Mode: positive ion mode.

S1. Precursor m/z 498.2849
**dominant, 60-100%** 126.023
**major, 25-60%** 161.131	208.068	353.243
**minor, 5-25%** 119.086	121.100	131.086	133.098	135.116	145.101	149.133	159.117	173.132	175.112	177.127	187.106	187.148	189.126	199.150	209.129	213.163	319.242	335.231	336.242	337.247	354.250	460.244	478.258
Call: Composition C26H44NO6S+; not identified further. Observed at 4.5 min.

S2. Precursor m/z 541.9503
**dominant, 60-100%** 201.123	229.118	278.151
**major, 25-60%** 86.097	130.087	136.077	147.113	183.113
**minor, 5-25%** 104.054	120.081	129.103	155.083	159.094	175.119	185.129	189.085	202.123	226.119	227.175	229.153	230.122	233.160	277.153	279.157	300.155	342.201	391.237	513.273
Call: Small ions: 136.077 C8H10NO+, 130.087 C6H12NO2+, 120.081 C8H10N+, 86.097 C5H12N+. Observed at 4.0 min.

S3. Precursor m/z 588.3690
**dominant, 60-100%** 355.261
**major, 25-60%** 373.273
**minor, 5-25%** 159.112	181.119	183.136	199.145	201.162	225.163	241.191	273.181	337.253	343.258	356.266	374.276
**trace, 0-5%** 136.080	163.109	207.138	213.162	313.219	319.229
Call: Best ion formula, uncertain: C30H54NO10+. Another ion of the same compound would help confirm this. Some main peaks are unassigned, so the spectrum may be mixed. Observed at 4.7 min.

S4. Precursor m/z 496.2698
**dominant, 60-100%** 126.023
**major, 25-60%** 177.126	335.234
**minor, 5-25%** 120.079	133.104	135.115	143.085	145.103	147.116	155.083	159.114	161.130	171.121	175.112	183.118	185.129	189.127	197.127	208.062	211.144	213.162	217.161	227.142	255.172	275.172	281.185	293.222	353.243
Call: Composition C26H42NO6S+; not identified further. This scan alone may not settle the call. Observed at 4.6 min.

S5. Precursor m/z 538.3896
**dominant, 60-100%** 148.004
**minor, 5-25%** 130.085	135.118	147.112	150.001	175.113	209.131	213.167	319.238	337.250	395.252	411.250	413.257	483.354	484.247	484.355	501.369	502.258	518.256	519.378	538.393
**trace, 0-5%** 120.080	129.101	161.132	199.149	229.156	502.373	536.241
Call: Small ions: 147.112 C6H15N2O2+, 135.118 C10H15+. Observed at 4.5 min.

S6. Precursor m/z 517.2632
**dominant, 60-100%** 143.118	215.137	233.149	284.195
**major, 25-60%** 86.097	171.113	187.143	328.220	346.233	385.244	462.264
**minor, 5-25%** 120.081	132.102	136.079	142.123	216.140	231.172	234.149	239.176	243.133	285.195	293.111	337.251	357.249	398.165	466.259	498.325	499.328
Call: Small ions: 143.118 C7H15N2O+, 120.081 C8H10N+, 86.097 C5H12N+. Observed at 4.0 min.

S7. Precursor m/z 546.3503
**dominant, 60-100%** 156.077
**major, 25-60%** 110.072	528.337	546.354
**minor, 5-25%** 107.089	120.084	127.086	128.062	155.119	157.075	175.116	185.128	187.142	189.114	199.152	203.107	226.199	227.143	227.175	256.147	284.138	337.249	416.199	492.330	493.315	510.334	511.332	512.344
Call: [M+H]+ of C30H47N3O6; a weak lead is His-CA, CC(CCC(=O)NC(Cc1cnc[nH]1)C(=O)O)C1CCC2C3C(O)CC4CC(O)CCC4(C)C3CC(O)C12C or something close to it. Observed at 4.5 min.
Chance of each structure for C30H47N3O6 [M+H]+: His-CA, CC(CCC(=O)NC(Cc1cnc[nH]1)C(=O)O)C1CCC2C3C(O)CC4CC(O)CCC4(C)C3CC(O)C12C (16%); CC(CCC(=O)c1ncc(CC(N)C(=O)O)[nH]1)C1CCC2C3C(O)CC4CC(O)CCC4(C)C3CC(O)C12C (4%); something else (80%)
Peak formulas, by exact mass: m/z 110.072 C5H8N3+; m/z 127.086 C6H11N2O+; m/z 156.077 C6H10N3O2+; m/z 157.075 C10H9N2+; m/z 185.128 C9H17N2O2+; m/z 203.107 C13H15O2+; m/z 227.143 C16H19O+; m/z 227.175 C12H23N2O2+; m/z 256.147 C17H20O2+•; m/z 284.138 C16H18N3O2+; m/z 337.249 C19H33N2O3+; m/z 492.330 C28H46NO6+ loss of C2H2N2; m/z 510.334 C30H44N3O4+ loss of 2 H2O; m/z 546.354 C30H48N3O6+ precursor

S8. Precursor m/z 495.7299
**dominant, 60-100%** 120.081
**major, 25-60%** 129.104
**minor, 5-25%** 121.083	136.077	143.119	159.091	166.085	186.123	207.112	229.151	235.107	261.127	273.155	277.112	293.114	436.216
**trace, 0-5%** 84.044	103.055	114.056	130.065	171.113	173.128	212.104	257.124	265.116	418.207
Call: Small ions: 159.091 C10H11N2+, 143.119 C7H15N2O+, 120.081 C8H10N+. Observed at 4.1 min.

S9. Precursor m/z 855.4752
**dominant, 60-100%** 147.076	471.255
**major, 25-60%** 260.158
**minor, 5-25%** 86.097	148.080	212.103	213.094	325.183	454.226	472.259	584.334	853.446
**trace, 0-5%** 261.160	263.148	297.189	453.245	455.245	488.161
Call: Small ions: 147.076 C5H11N2O3+, 86.097 C5H12N+. Observed at 4.2 min.

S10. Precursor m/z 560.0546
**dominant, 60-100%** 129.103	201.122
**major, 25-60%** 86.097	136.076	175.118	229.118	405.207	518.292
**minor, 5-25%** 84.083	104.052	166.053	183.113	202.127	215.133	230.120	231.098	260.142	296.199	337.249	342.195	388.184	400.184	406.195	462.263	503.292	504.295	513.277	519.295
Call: Small ions: 136.076 C8H10NO+, 129.103 C6H13N2O+, 86.097 C5H12N+. Observed at 4.8 min.

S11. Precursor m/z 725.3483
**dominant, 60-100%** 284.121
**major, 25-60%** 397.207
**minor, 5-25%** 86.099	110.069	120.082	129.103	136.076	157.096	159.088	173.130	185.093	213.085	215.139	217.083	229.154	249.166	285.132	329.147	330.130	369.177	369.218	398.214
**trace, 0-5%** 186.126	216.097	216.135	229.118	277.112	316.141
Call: Small ions: 136.076 C8H10NO+, 129.103 C6H13N2O+, 120.082 C8H10N+. Observed at 4.0 min.

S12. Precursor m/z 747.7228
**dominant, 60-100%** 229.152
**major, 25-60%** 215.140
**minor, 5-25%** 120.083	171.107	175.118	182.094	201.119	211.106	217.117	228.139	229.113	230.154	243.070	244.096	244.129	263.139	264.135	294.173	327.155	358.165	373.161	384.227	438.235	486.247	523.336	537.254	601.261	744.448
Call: No annotation. Observed at 4.2 min.

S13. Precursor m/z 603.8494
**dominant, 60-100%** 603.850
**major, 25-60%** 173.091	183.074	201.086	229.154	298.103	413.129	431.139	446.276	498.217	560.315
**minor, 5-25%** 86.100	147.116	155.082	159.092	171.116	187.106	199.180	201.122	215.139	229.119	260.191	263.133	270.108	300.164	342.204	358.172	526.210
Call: Small ions: 147.116 C11H15+. Observed at 4.1 min.

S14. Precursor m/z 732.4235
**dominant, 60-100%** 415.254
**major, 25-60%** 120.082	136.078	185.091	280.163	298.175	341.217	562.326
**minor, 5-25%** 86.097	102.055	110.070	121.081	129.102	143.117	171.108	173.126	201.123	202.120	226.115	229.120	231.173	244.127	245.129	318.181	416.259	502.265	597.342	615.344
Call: C36H58N7O9+; most likely C36H57N7O9 as [M+H]+. No structure assigned. Observed at 4.1 min.
Peak formulas, by exact mass: m/z 86.097 C5H12N+; m/z 102.055 C4H8NO2+; m/z 129.102 C6H13N2O+; m/z 143.117 C7H15N2O+; m/z 201.123 C9H17N2O3+; m/z 226.115 C5H16N5O5+; m/z 229.120 C11H13N6+; m/z 231.173 C14H21N3+•; m/z 244.127 C8H16N6O3+•; m/z 245.129 C14H17N2O2+; m/z 280.163 C9H22N5O5+; m/z 318.181 C17H24N3O3+; m/z 415.254 C19H35N4O6+; m/z 502.265 C25H36N5O6+; m/z 615.344 C35H45N5O5+•

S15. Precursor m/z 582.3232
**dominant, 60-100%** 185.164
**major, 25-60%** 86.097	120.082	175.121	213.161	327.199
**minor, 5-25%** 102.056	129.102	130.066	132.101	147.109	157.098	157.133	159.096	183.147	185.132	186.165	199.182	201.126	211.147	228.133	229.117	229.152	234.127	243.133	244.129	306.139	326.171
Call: Small ions: 130.066 C9H8N+, 102.056 C4H8NO2+, 86.097 C5H12N+. Observed at 4.1 min.

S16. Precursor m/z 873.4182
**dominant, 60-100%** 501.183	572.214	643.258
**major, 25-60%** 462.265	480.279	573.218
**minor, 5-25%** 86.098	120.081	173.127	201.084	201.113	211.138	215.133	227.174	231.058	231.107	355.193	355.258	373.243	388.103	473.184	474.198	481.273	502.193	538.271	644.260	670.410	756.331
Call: Small ions: 120.081 C8H10N+. Observed at 4.3 min.

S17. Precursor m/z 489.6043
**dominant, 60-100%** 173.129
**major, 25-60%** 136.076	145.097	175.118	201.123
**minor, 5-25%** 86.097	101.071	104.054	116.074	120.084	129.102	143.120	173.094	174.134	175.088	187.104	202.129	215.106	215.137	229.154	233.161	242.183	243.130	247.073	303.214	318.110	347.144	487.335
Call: Small ions: 145.097 C6H13N2O2+, 101.071 C4H9N2O+, 86.097 C5H12N+. Observed at 4.0 min.

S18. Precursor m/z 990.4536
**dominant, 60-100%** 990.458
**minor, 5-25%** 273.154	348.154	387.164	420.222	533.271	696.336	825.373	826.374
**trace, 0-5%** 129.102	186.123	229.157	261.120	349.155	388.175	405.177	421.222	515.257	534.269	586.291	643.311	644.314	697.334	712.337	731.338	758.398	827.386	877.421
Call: Best ion formula, uncertain: C48H64N9O14+. Observed at 4.0 min.
Peak formulas, by exact mass: m/z 129.102 C6H13N2O+; m/z 186.123 C8H16N3O2+; m/z 229.157 C14H19N3+•; m/z 273.154 C9H19N7O3+•; m/z 990.458 C48H64N9O14+ precursor

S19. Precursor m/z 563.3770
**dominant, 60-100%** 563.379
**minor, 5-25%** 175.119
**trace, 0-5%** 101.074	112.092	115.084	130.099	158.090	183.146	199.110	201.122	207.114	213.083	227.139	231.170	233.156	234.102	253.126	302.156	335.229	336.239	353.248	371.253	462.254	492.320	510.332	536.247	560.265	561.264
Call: Best ion formula, uncertain: C30H51N4O6+. Observed at 4.3 min.
Peak formulas, by exact mass: m/z 175.119 C6H15N4O2+; m/z 201.122 C9H17N2O3+; m/z 207.114 C11H15N2O2+; m/z 213.083 C4H13N4O6+; m/z 227.139 C11H19N2O3+; m/z 231.170 C11H23N2O3+; m/z 234.102 C15H12N3+; m/z 302.156 C21H20NO+; m/z 335.229 C14H31N4O5+; m/z 336.239 C16H34NO6+; m/z 353.248 C24H33O2+; m/z 371.253 C19H35N2O5+ loss of C11H16N2O; m/z 510.332 C30H44N3O4+ loss of 2 H2O + NH3; m/z 563.379 C30H51N4O6+ precursor

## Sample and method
Sample origin: Mus musculus
MS platform: maXis 4G
Sample: extract: methanol-water (7:3); material: ileum; treatment: vehicle
Data set: Bile acids gavage experiment
Keywords: bile acids, mice
Repository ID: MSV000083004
